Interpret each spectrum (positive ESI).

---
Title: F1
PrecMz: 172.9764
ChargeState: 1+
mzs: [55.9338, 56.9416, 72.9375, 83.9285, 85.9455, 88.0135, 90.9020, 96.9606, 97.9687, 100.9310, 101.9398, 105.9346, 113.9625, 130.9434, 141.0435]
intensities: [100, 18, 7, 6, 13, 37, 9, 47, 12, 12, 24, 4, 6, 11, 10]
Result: Reads as inorganic or metal-containing ion. (p = 0.80). tR 294 s.

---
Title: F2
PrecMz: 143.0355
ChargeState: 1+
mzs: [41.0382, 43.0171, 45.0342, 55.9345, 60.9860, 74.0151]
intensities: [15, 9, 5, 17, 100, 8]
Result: Low-mass fragments fit 45.0342 C2H5O+, 41.0382 C3H5+. tR 293 s.

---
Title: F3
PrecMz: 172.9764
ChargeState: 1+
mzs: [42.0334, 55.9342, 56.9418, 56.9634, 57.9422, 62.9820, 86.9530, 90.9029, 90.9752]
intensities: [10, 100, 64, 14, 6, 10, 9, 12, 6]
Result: Reads as inorganic or metal-containing ion. (p = 0.80). tR 292 s.

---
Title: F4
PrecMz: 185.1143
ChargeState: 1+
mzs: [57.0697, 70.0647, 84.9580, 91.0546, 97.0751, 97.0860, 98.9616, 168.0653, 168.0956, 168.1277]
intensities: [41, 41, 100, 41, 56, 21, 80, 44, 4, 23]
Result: Reads as inorganic or metal-containing ion. A better scan would help confirm this. (p = 0.78). tR 292 s.

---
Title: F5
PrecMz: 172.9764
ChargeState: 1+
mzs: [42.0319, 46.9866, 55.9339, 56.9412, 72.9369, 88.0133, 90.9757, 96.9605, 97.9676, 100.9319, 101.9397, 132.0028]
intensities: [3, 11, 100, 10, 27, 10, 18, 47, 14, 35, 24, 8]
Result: Reads as inorganic or metal-containing ion. (p = 0.80). tR 292 s.

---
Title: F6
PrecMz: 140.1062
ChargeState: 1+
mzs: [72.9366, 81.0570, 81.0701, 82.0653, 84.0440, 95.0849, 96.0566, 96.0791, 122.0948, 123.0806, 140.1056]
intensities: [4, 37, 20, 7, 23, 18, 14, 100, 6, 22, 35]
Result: Likely formula C8H13NO ([M+H]+, ion C8H14NO+). (p = 0.70). tR 293 s.
Structure candidates for C8H13NO [M+H]+, most likely first: 9-Azabicyclo[3.3.1]nonan-3-one, O=C1CC2CCCC(C1)N2: 0.16 | 3-amino-5,5-dimethylcyclohex-2-en-1-one, CC1(C)CC(=O)C=C(N)C1: 0.08 | none of these: 0.76
Annotated peaks: 81.0701 C6H9+ | 82.0653 C5H8N+ | 84.0440 C4H6NO+ | 95.0849 C7H11+ | 123.0806 C8H11O+ | 140.1056 C8H14NO+ (precursor)

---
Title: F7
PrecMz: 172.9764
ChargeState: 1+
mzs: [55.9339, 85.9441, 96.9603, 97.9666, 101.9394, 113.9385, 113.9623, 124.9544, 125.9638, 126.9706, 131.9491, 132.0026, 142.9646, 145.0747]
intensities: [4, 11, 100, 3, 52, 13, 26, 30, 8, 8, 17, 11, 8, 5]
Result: Reads as inorganic or metal-containing ion. (p = 0.80). tR 294 s.

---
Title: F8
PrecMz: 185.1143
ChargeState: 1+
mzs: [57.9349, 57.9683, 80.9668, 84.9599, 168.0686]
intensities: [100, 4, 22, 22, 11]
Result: Reads as inorganic or metal-containing ion. A better scan would help confirm this. (p = 0.77). tR 292 s.

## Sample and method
Organism or sample type: Aspergillus section Flavi
Mass spectrometer: Agilent Quadrupole Time-of-Flight LC/MS
Medium: Czapek yeast agar (CYA)
Time: 7 days
Extract: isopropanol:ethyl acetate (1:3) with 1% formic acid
Material: agar culture plugs
Project: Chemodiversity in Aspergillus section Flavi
